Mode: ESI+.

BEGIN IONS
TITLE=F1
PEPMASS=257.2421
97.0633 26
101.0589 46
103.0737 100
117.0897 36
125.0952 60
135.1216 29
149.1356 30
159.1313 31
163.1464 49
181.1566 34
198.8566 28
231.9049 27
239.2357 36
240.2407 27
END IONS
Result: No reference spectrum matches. Formula: undetermined. tR 7.6 min.

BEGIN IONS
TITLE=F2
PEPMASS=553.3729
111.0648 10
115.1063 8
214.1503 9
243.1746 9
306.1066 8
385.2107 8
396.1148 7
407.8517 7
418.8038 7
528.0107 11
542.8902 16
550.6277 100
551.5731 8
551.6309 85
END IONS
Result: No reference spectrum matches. Formula: undetermined. Low-mass fragments fit 111.0648 C4H7N4+. tR 8.5 min.

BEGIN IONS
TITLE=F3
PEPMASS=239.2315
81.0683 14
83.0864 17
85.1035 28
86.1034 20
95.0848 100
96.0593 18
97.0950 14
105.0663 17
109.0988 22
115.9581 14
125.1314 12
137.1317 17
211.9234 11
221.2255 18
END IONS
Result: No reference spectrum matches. Formula: undetermined. tR 7.6 min.

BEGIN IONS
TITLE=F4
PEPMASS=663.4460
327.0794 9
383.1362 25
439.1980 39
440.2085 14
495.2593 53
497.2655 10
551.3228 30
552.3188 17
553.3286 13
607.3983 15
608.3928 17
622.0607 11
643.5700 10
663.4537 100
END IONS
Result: The ion is C42H64O4P+. This scan alone may not settle the call. tR 9.4 min.

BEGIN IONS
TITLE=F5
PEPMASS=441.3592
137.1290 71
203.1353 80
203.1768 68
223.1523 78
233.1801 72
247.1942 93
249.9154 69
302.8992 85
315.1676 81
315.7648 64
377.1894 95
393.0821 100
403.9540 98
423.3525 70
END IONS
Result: Ion formula probably C24H50NaO5+. Another ion of the same compound would help confirm this. tR 8.0 min.

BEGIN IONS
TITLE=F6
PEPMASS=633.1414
175.1388 6
217.1012 5 C17H13+
223.0575 8
282.0542 5
356.0734 12
357.0652 6
358.0844 5
371.1035 7
372.0980 8
373.0919 8
374.0932 6
375.0553 5
447.1106 5
633.1461 100 C27H30NaO16+ precursor
END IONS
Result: Ion formula probably C27H30NaO16+. tR 8.2 min.

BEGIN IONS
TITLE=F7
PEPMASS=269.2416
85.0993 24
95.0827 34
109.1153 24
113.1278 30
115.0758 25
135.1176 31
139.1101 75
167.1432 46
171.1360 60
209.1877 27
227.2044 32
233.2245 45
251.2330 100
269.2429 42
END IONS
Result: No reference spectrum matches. Formula: undetermined. Mass differences fit H2O to 251.2330. tR 7.5 min.

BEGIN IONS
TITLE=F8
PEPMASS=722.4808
327.0753 24 C18H16O4P+
383.1339 21
439.1993 42 C26H32O4P+
440.2137 10
495.2645 70 C30H40O4P+
496.2732 18
551.3375 29
607.3894 27 C38H56O4P+
608.4041 13
663.4542 100 C42H64O4P+ (C2H5NO lost)
664.4547 35
665.4658 9 C42H66O4P+ (C2H3NO lost)
685.4357 22
704.6772 8
END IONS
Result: Ion formula probably C44H69NO5P+. tR 9.4 min.

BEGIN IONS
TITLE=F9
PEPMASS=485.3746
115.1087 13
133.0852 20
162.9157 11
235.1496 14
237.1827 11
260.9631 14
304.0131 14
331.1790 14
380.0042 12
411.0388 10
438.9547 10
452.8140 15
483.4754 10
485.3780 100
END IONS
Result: Ion formula probably C26H54NaO6+. Another ion of the same compound would help confirm this. tR 8.0 min.

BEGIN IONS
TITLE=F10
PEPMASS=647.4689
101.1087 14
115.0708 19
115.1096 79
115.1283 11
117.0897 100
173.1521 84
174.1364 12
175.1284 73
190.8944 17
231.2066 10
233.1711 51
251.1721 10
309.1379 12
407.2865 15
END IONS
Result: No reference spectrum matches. Formula: undetermined. Low-mass fragments fit 101.1087 C5H13N2+. tR 9.2 min.

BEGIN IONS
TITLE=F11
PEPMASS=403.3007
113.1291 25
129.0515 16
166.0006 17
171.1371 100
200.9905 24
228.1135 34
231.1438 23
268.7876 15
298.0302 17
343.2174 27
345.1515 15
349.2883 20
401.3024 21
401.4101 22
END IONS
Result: Ion formula probably C22H43O6+. This scan alone may not settle the call. Some main peaks are unassigned, so the spectrum may be mixed. tR 7.5 min.

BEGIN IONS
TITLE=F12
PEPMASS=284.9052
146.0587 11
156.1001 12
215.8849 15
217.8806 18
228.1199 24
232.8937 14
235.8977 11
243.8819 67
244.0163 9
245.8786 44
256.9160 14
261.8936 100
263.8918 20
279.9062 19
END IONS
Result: Reads as inorganic or metal-containing ion. This scan alone may not settle the call. tR 9.7 min.

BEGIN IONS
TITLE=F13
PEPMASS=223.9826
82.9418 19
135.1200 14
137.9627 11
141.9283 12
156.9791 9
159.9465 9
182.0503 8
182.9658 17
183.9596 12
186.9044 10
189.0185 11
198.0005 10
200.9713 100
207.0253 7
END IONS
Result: Reads as inorganic or metal-containing ion. This scan alone may not settle the call. tR 8.5 min.

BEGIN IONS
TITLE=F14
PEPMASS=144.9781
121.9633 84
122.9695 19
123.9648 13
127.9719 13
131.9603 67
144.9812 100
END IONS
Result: Reads as inorganic or metal-containing ion. tR 8.4 min.

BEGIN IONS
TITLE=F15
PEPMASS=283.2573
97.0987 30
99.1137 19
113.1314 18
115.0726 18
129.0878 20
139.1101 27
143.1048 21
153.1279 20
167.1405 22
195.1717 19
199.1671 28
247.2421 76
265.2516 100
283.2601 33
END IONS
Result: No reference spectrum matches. Formula: undetermined. tR 7.8 min.

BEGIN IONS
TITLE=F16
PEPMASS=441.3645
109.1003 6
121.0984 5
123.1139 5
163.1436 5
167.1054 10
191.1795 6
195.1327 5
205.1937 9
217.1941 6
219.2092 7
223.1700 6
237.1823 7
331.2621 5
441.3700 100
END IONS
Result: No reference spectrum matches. Tentative formulas, best first: C25H49N2O4+ (82% of fragment height). tR 7.6 min.

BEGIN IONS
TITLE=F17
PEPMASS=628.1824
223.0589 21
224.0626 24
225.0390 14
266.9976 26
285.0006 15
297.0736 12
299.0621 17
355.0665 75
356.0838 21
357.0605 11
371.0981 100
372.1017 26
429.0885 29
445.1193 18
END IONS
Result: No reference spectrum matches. Tentative formulas, best first: C34H30NO11+ (100% of fragment height). tR 8.2 min.

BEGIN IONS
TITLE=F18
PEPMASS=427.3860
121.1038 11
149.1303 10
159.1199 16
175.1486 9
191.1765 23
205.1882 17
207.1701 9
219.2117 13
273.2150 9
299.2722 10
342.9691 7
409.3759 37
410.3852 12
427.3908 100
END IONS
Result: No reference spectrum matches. Formula: undetermined. Mass differences fit H2O to 409.3759. tR 7.9 min.

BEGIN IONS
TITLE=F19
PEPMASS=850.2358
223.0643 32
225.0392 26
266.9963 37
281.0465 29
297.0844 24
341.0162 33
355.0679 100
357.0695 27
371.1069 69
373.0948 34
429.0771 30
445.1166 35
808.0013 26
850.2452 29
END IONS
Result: Reads as siloxane background ion. This scan alone may not settle the call. tR 9.6 min.

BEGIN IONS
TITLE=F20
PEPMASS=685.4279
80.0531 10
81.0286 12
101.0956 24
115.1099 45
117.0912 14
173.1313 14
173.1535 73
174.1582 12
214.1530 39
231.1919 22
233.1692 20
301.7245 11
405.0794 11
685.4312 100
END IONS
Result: Ion formula probably C42H63NaO4P+. Another ion of the same compound would help confirm this. tR 9.4 min.

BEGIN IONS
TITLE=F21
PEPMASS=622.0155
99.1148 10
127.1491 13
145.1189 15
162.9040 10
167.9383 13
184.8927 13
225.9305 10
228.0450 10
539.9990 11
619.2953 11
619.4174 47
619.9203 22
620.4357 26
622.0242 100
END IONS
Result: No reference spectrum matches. Formula: undetermined. Low-mass fragments fit 127.1491 C9H19+, 99.1148 C7H15+. tR 8.3 min.

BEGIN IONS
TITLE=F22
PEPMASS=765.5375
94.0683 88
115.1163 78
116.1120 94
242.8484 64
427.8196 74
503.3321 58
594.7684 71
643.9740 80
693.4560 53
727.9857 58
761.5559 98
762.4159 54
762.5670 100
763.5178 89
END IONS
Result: Ion formula probably C42H79NaO8P+. Another ion of the same compound would help confirm this. tR 8.7 min.

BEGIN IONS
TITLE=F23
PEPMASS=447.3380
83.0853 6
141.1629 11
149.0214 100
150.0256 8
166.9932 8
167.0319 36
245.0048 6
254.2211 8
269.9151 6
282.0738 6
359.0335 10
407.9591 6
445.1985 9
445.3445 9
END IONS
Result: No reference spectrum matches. Formula: undetermined. Low-mass fragments fit 141.1629 C10H21+, 83.0853 C6H11+. tR 9.2 min.

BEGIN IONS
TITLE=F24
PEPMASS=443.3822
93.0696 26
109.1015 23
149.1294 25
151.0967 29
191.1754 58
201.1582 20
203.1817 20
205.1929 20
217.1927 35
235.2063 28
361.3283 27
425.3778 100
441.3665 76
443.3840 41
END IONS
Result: The ion is C30H51O2+. This scan alone may not settle the call. Some main peaks are unassigned, so the spectrum may be mixed. tR 7.5 min.

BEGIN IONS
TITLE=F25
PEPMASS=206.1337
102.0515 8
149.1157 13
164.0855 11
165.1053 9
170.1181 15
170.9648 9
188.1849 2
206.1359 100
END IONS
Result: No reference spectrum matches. Formula: undetermined. Mass differences fit C3H6 to 164.0855. tR 7.6 min.

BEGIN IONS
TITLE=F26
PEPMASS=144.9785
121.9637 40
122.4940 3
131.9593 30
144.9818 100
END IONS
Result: Reads as inorganic or metal-containing ion. This scan alone may not settle the call. tR 7.8 min.

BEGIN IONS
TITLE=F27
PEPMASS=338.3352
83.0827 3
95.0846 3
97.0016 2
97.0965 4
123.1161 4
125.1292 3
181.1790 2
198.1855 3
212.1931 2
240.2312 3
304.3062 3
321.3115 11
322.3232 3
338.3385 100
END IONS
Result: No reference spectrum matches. Formula: undetermined. tR 8.4 min.

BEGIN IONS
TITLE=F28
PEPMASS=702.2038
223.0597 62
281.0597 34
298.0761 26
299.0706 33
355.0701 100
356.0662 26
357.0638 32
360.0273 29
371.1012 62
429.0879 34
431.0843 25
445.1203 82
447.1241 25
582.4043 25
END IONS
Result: Reads as siloxane background ion. This scan alone may not settle the call. tR 8.7 min.

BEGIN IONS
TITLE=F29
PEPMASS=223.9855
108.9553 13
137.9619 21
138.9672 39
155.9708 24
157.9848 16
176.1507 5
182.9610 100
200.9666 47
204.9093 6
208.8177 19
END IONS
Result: Reads as inorganic or metal-containing ion. This scan alone may not settle the call. tR 7.8 min.

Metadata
Sample origin: Homo sapiens
Acquired on: maXis
Study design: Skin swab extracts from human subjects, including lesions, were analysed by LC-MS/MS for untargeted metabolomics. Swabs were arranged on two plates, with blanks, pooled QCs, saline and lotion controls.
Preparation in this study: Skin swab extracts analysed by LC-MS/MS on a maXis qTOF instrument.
This injection: material: skin swab extract
Data set: skin swabs
